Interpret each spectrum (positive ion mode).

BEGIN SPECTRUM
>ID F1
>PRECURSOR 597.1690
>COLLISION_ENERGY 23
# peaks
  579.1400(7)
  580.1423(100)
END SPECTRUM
Precursor loses NH3 to 580.1423. Tentative formulas, best first: C27H30N2NaO12+ (score 0.59, explains 84%); C33H29N2O7S+ (score 0.33, explains 84%). The first would be C27H30N2O12 as [M+Na]+. tR 2.3 min.

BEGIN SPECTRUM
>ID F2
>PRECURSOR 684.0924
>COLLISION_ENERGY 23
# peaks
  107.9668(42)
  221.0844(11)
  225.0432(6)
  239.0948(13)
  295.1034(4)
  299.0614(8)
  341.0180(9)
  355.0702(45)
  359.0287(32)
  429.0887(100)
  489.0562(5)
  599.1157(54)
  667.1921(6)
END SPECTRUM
Likely siloxane background ion. Confidence 0.95. The spectrum may be mixed. tR 2.3 min.

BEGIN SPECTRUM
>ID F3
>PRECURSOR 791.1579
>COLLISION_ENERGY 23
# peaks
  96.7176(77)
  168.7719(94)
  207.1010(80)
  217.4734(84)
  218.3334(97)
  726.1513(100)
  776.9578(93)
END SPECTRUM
Tentative composition C40H32NaO16+. This ion alone may not settle the call. Much of the strong signal is not assigned to this ion. tR 2.1 min.

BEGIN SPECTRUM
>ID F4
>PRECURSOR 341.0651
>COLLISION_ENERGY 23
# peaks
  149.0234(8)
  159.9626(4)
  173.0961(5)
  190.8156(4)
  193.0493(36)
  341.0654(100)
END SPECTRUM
Tentative composition C18H13O7+. Confidence 0.51. The spectrum may be mixed. tR 2.2 min.
Annotated peaks: 149.0234 C8H5O3+; 193.0493 C10H9O4+; 341.0654 C18H13O7+ precursor

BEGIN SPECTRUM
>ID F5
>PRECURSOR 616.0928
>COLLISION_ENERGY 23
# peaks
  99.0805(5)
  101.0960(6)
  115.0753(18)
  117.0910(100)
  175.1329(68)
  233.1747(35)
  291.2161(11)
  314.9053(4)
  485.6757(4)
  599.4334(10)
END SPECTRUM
Not annotated. The spectrum may be mixed. tR 2.3 min.

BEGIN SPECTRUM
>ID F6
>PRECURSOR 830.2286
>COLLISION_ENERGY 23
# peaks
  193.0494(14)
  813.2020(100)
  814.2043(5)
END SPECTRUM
Tentatively O=C1OCCOCCOC(=O)c2ccc(cc2)C(=O)OCCOC(=O)c2ccc(cc2)C(=O)OCCOC(=O)c2ccc(cc2)C(=O)OCCOC(=O)c2ccc1cc2 (C42H36O17, [M+NH4]+). Confidence 0.54. tR 2.3 min.
Possible structures for C42H36O17 [M+NH4]+ (probability): O=C1OCCOCCOC(=O)c2ccc(cc2)C(=O)OCCOC(=O)c2ccc(cc2)C(=O)OCCOC(=O)c2ccc(cc2)C(=O)OCCOC(=O)c2ccc1cc2: 54%; something else: 46%
Annotated peaks: 193.0494 C10H9O4+; 813.2020 C42H37O17+ loss of NH3

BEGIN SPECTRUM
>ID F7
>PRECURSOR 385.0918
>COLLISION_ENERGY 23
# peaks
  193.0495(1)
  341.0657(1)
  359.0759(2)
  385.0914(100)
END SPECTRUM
Tentatively O=C1OCCOC(=O)c2ccc(cc2)C(=O)OCCOC(=O)c2ccc1cc2 (C20H16O8, [M+H]+). Confidence 0.63. tR 2.2 min.
Possible structures for C20H16O8 [M+H]+ (probability): O=C1OCCOC(=O)c2ccc(cc2)C(=O)OCCOC(=O)c2ccc1cc2: 63%; O=C1OCCOC(=O)c2cccc(c2)C(=O)OCCOC(=O)c2cccc1c2: 5%; something else: 32%
Annotated peaks: 193.0495 C10H9O4+; 341.0657 C18H13O7+ loss of C2H4O; 359.0759 C18H15O8+ loss of C2H2; 385.0914 C20H17O8+ precursor

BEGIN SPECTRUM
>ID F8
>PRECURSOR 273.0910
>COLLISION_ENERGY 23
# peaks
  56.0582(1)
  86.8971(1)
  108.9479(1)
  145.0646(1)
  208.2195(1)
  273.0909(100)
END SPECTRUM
Tentative composition C19H13O2+. A better scan would help confirm this. tR 2.5 min.

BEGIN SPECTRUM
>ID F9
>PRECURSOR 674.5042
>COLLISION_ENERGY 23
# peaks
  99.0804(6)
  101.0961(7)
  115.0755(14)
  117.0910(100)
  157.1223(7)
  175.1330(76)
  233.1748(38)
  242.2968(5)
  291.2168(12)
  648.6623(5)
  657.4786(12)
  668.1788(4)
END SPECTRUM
Likely PPG (11), CC(O)COC(C)COC(C)COC(C)COC(C)COC(C)COC(C)COC(C)COC(C)COC(C)COC(C)CO (C33H68O12, [M+NH4]+). Likely class: Organooxygen compounds. Confidence 0.70. tR 2.5 min.
Possible structures for C33H68O12 [M+NH4]+ (probability): PPG (11), CC(O)COC(C)COC(C)COC(C)COC(C)COC(C)COC(C)COC(C)COC(C)COC(C)COC(C)CO: 70%; something else: 30%
Annotated peaks: 99.0804 C6H11O+; 101.0961 C6H13O+; 115.0755 C6H11O2+; 117.0910 C6H13O2+; 157.1223 C9H17O2+; 175.1330 C9H19O3+; 233.1748 C12H25O4+; 291.2168 C15H31O5+; 657.4786 C33H69O12+ loss of NH3

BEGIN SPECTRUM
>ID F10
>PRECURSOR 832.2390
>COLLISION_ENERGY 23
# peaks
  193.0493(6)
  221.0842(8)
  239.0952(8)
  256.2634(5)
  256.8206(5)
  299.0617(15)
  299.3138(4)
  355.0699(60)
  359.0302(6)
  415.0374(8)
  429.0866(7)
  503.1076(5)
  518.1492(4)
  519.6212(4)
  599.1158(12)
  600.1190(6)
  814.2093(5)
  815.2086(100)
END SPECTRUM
Likely siloxane background ion. Confidence 0.95. tR 2.3 min.

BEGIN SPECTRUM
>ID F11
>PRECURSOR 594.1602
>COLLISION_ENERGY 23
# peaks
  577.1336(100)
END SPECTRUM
Tentative composition C30H28NO12+. Confidence 0.72. tR 2.3 min.
Annotated peaks: 577.1336 C30H25O12+ loss of NH3

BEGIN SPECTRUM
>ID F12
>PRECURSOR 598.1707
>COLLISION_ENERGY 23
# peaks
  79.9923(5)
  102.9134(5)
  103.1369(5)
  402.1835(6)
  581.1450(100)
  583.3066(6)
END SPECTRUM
Precursor loses NH3 to 581.1450. Tentative formulas, best first: C33H28NO10+ (score 0.63, explains 58%). tR 2.3 min.

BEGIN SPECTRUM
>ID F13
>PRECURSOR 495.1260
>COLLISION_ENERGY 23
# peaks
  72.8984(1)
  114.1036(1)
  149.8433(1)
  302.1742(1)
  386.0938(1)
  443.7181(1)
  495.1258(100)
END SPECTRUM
Tentative composition C24H24NaO10+. This ion alone may not settle the call. tR 2.2 min.

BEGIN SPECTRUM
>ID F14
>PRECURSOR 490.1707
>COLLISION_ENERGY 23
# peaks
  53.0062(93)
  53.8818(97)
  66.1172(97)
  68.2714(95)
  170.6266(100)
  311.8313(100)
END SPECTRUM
Tentative composition C24H28NO10+. This ion alone may not settle the call. Much of the strong signal is not assigned to this ion. tR 2.4 min.

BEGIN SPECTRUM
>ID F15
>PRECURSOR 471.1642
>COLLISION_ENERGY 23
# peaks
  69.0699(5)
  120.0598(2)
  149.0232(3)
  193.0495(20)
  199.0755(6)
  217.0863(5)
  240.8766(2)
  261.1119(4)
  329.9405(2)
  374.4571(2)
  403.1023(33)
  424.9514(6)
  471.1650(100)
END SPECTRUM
Precursor loses C5H8 to 403.1023. Tentative formulas, best first: C25H27O9+ (score 0.50, explains 72%); C17H31N2O11S+ (score 0.09, explains 72%). The first would be C25H26O9 as [M+H]+. Under C25H27O9+: peaks explained: 403.1023 C20H19O9+, 261.1119 C15H17O4+, 217.0863 C13H13O3+, 199.0755 C13H11O2+, 193.0495 C10H9O4+, 149.0232 C8H5O3+, 69.0699 C5H9+. tR 2.3 min.

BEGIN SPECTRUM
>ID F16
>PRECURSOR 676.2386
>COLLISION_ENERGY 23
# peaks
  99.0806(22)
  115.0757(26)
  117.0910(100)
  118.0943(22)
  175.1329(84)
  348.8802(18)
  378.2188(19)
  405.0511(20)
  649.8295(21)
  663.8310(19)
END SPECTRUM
Tentative formulas, best first: C36H38NO12+ (score 0.39, explains 60%). tR 2.4 min.

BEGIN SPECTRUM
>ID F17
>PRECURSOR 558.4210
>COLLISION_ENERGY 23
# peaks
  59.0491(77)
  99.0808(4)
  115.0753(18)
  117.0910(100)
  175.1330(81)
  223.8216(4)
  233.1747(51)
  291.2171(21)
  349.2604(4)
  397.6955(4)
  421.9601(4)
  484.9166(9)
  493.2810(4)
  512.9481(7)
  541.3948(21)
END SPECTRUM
Likely PPG (9), CC(O)COC(C)COC(C)COC(C)COC(C)COC(C)COC(C)COC(C)COC(C)CO (C27H56O10, [M+NH4]+). Likely class: Organooxygen compounds. Confidence 0.86. tR 2.2 min.
Possible structures for C27H56O10 [M+NH4]+ (probability): PPG (9), CC(O)COC(C)COC(C)COC(C)COC(C)COC(C)COC(C)COC(C)COC(C)CO: 86%; something else: 14%
Annotated peaks: 59.0491 C3H7O+; 99.0808 C6H11O+; 115.0753 C6H11O2+; 117.0910 C6H13O2+; 175.1330 C9H19O3+; 233.1747 C12H25O4+; 291.2171 C15H31O5+; 541.3948 C27H57O10+ loss of NH3

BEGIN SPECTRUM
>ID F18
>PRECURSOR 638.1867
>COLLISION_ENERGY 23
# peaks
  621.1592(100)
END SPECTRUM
Tentative composition C32H32NO13+. Confidence 0.52. tR 2.4 min.
Annotated peaks: 621.1592 C32H29O13+ loss of NH3

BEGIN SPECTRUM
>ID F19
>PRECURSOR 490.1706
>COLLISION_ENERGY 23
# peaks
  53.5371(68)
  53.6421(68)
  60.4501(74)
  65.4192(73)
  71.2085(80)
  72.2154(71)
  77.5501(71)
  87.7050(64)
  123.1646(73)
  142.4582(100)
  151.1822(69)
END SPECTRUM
Tentative composition C24H28NO10+. This ion alone may not settle the call. Much of the strong signal is not assigned to this ion. tR 2.2 min.

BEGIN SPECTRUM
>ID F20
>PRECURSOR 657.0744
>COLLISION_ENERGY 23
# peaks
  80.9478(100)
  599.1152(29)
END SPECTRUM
Likely inorganic or metal-containing ion. A better scan would help confirm this. Confidence 0.78. tR 2.3 min.

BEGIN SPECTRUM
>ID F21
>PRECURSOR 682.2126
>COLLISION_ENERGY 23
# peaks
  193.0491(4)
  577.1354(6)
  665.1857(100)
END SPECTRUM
Precursor loses NH3 to 665.1857. Tentative formulas, best first: C34H41BrN3O7+ (score 0.29, explains 71%). tR 2.4 min.

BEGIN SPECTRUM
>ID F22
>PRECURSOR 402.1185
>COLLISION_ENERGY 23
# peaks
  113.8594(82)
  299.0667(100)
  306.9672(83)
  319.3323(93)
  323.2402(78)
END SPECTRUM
Tentative composition C20H20NO8+. This ion alone may not settle the call. Much of the strong signal is not assigned to this ion. tR 2.4 min.

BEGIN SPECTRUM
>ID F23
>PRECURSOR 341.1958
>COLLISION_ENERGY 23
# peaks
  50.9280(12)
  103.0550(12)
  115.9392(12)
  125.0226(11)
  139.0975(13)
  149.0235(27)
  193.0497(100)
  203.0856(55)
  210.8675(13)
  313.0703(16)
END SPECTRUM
Tentative composition C18H29O6+. A better scan would help confirm this. tR 2.1 min.

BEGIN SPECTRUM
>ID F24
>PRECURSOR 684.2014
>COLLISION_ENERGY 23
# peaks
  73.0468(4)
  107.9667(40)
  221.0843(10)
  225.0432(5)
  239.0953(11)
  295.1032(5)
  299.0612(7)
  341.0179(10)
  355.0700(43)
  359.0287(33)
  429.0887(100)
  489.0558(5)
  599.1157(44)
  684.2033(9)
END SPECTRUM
Likely siloxane background ion. Confidence 0.95. tR 2.4 min.

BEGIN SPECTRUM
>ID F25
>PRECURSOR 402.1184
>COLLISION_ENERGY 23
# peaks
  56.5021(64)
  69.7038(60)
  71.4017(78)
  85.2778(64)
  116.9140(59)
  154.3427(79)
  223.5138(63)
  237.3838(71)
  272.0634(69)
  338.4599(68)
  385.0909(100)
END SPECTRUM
Tentative composition C20H20NO8+. This ion alone may not settle the call. Much of the strong signal is not assigned to this ion. tR 2.2 min.

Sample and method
Species: Homo sapiens
MS platform: Thermo Orbitrap Exploris 240
Study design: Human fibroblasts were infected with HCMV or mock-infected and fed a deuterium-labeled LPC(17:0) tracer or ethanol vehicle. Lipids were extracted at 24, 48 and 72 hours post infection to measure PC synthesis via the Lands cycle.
Treatment: HCMV infection (TB40/E-GFP)
Strain: HFF-hTERT fibroblasts
Material: cultured fibroblast cells
Time: 48 hours post infection
Sample: sample source: Primary human fibroblast cells (HFF)
Study: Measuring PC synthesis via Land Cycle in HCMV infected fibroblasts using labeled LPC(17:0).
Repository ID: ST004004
